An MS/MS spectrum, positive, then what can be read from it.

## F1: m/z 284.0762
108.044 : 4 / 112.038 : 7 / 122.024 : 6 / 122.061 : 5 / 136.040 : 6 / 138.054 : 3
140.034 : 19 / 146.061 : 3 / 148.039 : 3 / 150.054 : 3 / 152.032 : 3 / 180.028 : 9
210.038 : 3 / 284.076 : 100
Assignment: Best ion formula, uncertain: C12H14NO7+. Elutes at 20 s.
Fragment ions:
- 108.044 = C6H6NO+
- 112.038 = C5H6NO2+
- 122.024 = C6H4NO2+
- 136.040 = C7H6NO2+
- 138.054 = C7H8NO2+
- 140.034 = C6H6NO3+
- 148.039 = C8H6NO2+
- 150.054 = C8H8NO2+
- 180.028 = C8H6NO4+
- 284.076 = C12H14NO7+ precursor

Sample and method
Source given for the study: food metagenome
Instrument: maXis
Food source: plant
Material: juniper berries
Method: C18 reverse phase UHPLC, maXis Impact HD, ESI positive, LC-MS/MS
Extract: ethanol-water (19:1)
Data set: GFOP - Food - Italy - Italy plate1
MassIVE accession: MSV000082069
